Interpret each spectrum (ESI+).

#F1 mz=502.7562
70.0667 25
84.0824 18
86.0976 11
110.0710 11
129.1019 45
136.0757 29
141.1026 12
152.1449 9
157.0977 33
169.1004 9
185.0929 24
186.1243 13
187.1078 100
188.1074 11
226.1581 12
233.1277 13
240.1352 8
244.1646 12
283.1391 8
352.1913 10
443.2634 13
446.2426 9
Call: Small ions: 169.1004 C13H13+, 141.1026 C7H13N2O+. No formula scored well. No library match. Retention 198 s.

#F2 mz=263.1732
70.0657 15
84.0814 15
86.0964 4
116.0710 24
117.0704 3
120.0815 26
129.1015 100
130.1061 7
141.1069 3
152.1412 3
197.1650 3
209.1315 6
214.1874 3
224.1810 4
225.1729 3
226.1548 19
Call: Small ions: 116.0710 C5H10NO2+, 84.0814 C5H10N+, 70.0657 C4H8N+. Formula candidates: C15H23N2O2+ 0.47. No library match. Retention 182 s.

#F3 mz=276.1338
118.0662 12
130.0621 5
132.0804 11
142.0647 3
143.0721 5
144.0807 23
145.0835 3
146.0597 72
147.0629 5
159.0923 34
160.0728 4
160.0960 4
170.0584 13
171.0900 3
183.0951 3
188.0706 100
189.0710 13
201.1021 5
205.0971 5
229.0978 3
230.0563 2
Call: [M+H]+ of C14H17N3O3; probably Alanyl-tryptophan, CC(N)C(=O)NC(Cc1c[nH]c2ccccc12)C(=O)O or a near isomer. Class: Carboxylic acids and derivatives. Retention 112 s.
Structure candidates for C14H17N3O3 [M+H]+, most likely first: Alanyl-tryptophan, CC(N)C(=O)NC(Cc1c[nH]c2ccccc12)C(=O)O, p=71% | something else, p=29%
Annotated peaks: 205.0971 C11H13N2O2+ | 201.1021 C12H13N2O+ | 188.0706 C11H10NO2+ | 170.0584 C11H8NO+ | 159.0923 C10H11N2+ | 146.0597 C9H8NO+ | 144.0807 C10H10N+ | 132.0804 C9H10N+

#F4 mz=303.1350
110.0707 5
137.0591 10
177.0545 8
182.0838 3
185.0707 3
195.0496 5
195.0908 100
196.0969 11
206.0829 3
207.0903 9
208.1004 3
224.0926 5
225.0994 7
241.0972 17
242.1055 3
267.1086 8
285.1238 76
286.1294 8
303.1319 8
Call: Tentatively Aspergillspin B, OCC(O)C(O)CC(O)c1nccc2c1[nH]c1ccccc12 (C16H18N2O4, [M+H]+). Class: Harmala alkaloids. Retention 128 s.
Structure candidates for C16H18N2O4 [M+H]+, most likely first: Aspergillspin B, OCC(O)C(O)CC(O)c1nccc2c1[nH]c1ccccc12, p=61% | something else, p=39%
Annotated peaks: 303.1319 C16H19N2O4+ precursor | 285.1238 C16H17N2O3+ | 241.0972 C14H13N2O2+ | 224.0926 C11H14NO4+ | 207.0903 C14H11N2+ | 195.0908 C13H11N2+ | 177.0545 C10H9O3+ | 137.0591 C8H9O2+

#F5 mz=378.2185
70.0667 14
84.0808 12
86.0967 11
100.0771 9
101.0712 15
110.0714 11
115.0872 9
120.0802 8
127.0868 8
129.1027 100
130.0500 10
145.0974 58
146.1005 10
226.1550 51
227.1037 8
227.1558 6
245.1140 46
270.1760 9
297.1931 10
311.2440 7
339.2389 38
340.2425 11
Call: Small ions: 130.0500 C5H8NO3+, 129.1027 C6H13N2O+, 120.0802 C8H10N+, 115.0872 C5H11N2O+, 101.0712 C4H9N2O+, 86.0967 C5H12N+, 84.0808 C5H10N+. No formula scored well. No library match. Retention 185 s.

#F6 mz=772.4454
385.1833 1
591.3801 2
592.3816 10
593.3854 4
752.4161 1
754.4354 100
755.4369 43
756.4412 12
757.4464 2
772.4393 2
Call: Ion C39H66NO14+, likely [M+H]+ of C39H65NO14; structure open. Retention 228 s.
Annotated peaks: 772.4393 C39H66NO14+ precursor | 754.4354 C39H64NO13+ | 592.3816 C33H54NO8+

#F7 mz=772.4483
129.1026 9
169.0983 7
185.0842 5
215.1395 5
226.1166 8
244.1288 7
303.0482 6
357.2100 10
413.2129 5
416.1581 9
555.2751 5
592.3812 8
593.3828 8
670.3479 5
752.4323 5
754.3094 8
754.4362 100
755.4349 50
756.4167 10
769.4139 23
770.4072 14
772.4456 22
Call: Ion C39H66NO14+, likely [M+H]+ of C39H65NO14; structure open. A better scan would help confirm this. Retention 217 s.
Annotated peaks: 772.4456 C39H66NO14+ precursor | 756.4167 C38H62NO14+ | 754.4362 C39H64NO13+ | 593.3828 C37H53O6+ | 592.3812 C33H54NO8+ | 555.2751 C28H43O11+ | 357.2100 C15H33O9+ | 303.0482 C15H11O7+

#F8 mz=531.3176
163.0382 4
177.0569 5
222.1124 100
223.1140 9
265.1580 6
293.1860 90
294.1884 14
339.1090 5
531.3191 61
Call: [M+H]+ of C28H42N4O6, probably Kukoamine A, O=C(CCc1ccc(O)c(O)c1)NCCCNCCCCNCCCNC(=O)CCc1ccc(O)c(O)c1. Class: Phenols. Retention 108 s.
Structure candidates for C28H42N4O6 [M+H]+, most likely first: Kukoamine A, O=C(CCc1ccc(O)c(O)c1)NCCCNCCCCNCCCNC(=O)CCc1ccc(O)c(O)c1, p=82% | Kukoamine B, NCCCN(CCCCNCCCNC(=O)CCc1ccc(O)c(O)c1)C(=O)CCc1ccc(O)c(O)c1, p=14% | something else, p=4%
Annotated peaks: 531.3191 C28H43N4O6+ precursor | 293.1860 C16H25N2O3+ (piece *CCCCNCCCNC(=O)CCc1ccc(O)c(O)c1) | 265.1580 C19H21O+ | 222.1124 C12H16NO3+ (piece *CCCNC(=O)CCc1ccc(O)c(O)c1) | 163.0382 C9H7O3+

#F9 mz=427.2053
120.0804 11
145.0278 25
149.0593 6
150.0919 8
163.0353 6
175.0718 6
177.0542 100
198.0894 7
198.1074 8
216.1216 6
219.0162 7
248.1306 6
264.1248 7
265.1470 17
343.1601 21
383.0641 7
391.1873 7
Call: Ion C20H31N2O8+, likely [M+H]+ of C20H30N2O8; structure open. Class: Cinnamic acids and derivatives. Retention 107 s.
Structure candidates for C20H30N2O8 [M+H]+, most likely first: COc1cc(C=CC(=O)NCCCCNCC(=O)C(O)C(O)C(O)CO)ccc1O (in silico), p=21% | something else, p=79%
Annotated peaks: 391.1873 C20H27N2O6+ | 343.1601 C16H25NO7+• | 265.1470 C18H19NO+• | 216.1216 C10H18NO4+ | 198.0894 C13H12NO+ | 177.0542 C10H9O3+ | 175.0718 C6H11N2O4+ | 163.0353 C4H7N2O5+ | 150.0919 C9H12NO+ | 149.0593 C9H9O2+ | 145.0278 C9H5O2+ | 120.0804 C8H10N+

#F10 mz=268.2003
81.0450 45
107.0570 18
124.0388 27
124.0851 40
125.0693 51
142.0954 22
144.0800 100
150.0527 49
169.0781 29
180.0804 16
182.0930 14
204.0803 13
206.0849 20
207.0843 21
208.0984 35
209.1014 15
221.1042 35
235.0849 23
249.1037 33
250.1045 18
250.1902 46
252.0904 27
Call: [M+H]+ of C14H25N3O2, probably CCCCCCCC(=O)NC(CO)Cc1cnc[nH]1. Retention 233 s.

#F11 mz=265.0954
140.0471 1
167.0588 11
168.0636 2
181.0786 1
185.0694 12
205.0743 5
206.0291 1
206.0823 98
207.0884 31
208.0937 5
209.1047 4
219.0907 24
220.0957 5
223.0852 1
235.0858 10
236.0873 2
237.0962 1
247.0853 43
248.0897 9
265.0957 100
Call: [M+H]+ of C16H12N2O2, probably Perlolyrine, OCc1ccc(-c2nccc3c2[nH]c2ccccc23)o1. Retention 237 s.
Structure candidates for C16H12N2O2 [M+H]+, most likely first: Perlolyrine, OCc1ccc(-c2nccc3c2[nH]c2ccccc23)o1, p=74% | something else, p=26%
Annotated peaks: 265.0957 C16H13N2O2+ precursor | 247.0853 C16H11N2O+ | 235.0858 C15H11N2O+ | 219.0907 C15H11N2+ | 206.0823 C14H10N2+• | 205.0743 C14H9N2+ | 185.0694 C11H9N2O+ | 167.0588 C11H7N2+ (piece *c1nccc2c1[nH]c1ccccc12)

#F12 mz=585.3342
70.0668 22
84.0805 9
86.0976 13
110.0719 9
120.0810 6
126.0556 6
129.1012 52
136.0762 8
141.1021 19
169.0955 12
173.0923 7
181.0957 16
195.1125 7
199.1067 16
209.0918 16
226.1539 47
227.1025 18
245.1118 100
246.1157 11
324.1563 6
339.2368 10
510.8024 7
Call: Small ions: 136.0762 C8H10NO+, 126.0556 C6H8NO2+, 120.0810 C8H10N+, 84.0805 C5H10N+. No formula scored well. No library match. Retention 221 s.

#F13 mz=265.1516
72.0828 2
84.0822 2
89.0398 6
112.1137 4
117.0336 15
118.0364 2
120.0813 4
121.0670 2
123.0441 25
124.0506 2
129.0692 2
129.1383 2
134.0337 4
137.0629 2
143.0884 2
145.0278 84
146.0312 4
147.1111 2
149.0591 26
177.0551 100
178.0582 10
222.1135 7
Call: Tentatively Feruloylputrescine, COc1cc(C=CC(=O)NCCCCN)ccc1O (C14H20N2O3, [M+H]+). Class: Cinnamic acids and derivatives. Retention 105 s.
Structure candidates for C14H20N2O3 [M+H]+, most likely first: Feruloylputrescine, COc1cc(C=CC(=O)NCCCCN)ccc1O, p=57% | something else, p=43%
Annotated peaks: 222.1135 C12H16NO3+ | 177.0551 C10H9O3+ | 149.0591 C9H9O2+ | 145.0278 C9H5O2+ | 123.0441 C7H7O2+ | 120.0813 C8H10N+ | 117.0336 C8H5O+

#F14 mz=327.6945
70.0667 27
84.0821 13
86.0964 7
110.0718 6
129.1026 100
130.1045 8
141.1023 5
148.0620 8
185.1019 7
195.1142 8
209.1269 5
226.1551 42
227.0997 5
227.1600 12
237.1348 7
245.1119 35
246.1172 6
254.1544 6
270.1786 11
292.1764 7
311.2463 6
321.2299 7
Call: Small ions: 86.0964 C5H12N+. No formula scored well. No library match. Retention 175 s.

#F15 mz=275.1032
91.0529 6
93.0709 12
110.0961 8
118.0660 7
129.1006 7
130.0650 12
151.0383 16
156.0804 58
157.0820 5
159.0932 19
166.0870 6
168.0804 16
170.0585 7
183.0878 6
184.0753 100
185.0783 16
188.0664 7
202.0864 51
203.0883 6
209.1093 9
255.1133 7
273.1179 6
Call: Small ions: 166.0870 C9H12NO2+, 156.0804 C11H10N+, 130.0650 C9H8N+, 118.0660 C8H8N+, 110.0961 C7H12N+, 93.0709 C7H9+. Formula candidates: C14H15N2O4+ 0.10. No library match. Retention 183 s.

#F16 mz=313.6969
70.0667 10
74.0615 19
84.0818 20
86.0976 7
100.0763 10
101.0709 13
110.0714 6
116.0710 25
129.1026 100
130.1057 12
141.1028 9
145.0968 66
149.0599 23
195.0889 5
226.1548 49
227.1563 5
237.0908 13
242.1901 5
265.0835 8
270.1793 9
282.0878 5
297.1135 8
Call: Small ions: 101.0709 C4H9N2O+, 100.0763 C5H10NO+, 84.0818 C5H10N+. No formula scored well. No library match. Retention 191 s.

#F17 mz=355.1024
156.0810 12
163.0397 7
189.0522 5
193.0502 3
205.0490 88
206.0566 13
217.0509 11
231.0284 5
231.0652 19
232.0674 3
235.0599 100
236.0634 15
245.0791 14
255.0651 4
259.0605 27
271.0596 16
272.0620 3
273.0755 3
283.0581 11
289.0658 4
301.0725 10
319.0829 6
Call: Tentatively Biflorin, Cc1cc(=O)c2c(O)c(C3OC(CO)C(O)C(O)C3O)c(O)cc2o1 (C16H18O9, [M+H]+). Class: Organooxygen compounds. Retention 154 s.
Structure candidates for C16H18O9 [M+H]+, most likely first: Biflorin, Cc1cc(=O)c2c(O)c(C3OC(CO)C(O)C(O)C3O)c(O)cc2o1, p=58% | Isobiflorin, Cc1cc(=O)c2c(O)cc(O)c(C3OC(CO)C(O)C(O)C3O)c2o1, p=5% | something else, p=37%
Annotated peaks: 319.0829 C16H15O7+ | 283.0581 C16H11O5+ | 271.0596 C15H11O5+ | 259.0605 C14H11O5+ | 255.0651 C15H11O4+ | 245.0791 C14H13O4+ | 235.0599 C12H11O5+ | 231.0652 C13H11O4+ | 206.0566 C11H10O4+• | 205.0490 C11H9O4+ | 163.0397 C9H7O3+

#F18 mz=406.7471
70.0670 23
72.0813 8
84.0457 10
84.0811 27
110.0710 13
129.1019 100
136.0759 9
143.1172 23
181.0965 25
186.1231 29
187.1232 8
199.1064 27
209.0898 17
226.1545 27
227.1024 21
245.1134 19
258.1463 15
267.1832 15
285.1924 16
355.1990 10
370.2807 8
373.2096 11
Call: Small ions: 84.0811 C5H10N+, 72.0813 C4H10N+. No formula scored well. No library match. Retention 196 s.

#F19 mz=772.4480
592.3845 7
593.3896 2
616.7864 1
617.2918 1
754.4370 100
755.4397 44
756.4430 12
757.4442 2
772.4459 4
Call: Ion C39H66NO14+, likely [M+H]+ of C39H65NO14; structure open. Retention 214 s.
Annotated peaks: 772.4459 C39H66NO14+ precursor | 754.4370 C39H64NO13+ | 592.3845 C33H54NO8+

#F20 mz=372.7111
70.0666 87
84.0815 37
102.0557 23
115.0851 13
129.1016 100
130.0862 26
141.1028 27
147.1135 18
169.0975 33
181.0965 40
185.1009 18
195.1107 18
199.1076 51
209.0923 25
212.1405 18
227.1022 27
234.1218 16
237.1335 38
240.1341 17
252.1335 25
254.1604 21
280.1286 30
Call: Small ions: 141.1028 C7H13N2O+, 115.0851 C5H11N2O+, 102.0557 C4H8NO2+, 84.0815 C5H10N+. No formula scored well. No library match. Retention 177 s.

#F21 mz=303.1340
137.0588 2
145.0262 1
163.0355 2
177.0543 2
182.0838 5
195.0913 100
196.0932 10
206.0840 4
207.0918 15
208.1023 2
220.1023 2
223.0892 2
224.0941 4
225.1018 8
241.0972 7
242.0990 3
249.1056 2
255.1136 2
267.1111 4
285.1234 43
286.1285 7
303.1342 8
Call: Tentatively Aspergillspin B, OCC(O)C(O)CC(O)c1nccc2c1[nH]c1ccccc12 (C16H18N2O4, [M+H]+). Class: Harmala alkaloids. Retention 130 s.
Structure candidates for C16H18N2O4 [M+H]+, most likely first: Aspergillspin B, OCC(O)C(O)CC(O)c1nccc2c1[nH]c1ccccc12, p=62% | something else, p=38%
Annotated peaks: 303.1342 C16H19N2O4+ precursor | 285.1234 C16H17N2O3+ | 241.0972 C14H13N2O2+ | 225.1018 C14H13N2O+ | 207.0918 C14H11N2+ | 195.0913 C13H11N2+

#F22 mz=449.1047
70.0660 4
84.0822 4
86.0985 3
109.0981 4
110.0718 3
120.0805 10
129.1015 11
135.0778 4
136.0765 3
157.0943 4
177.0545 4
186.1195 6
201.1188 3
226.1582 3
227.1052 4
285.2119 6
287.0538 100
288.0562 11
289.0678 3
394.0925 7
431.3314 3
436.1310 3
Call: Neutral losses: C6H10O5 to 287.0538. Small ions: 120.0805 C8H10N+. No formula scored well. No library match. Retention 233 s.

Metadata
Source given for the study: food metagenome
Mass spectrometer: maXis
Preparation in this study: Standard ethanol extraction; C18 reversed-phase UHPLC; Bruker maXis Impact Q-TOF, positive polarity data-dependent MS/MS.
This injection: method: C18 RP-UHPLC, positive polarity, Bruker maXis Impact; material: chicken from butter chicken dish, Indian; extract: ethanol
Data set: GFOP - Food - Plate5 meat
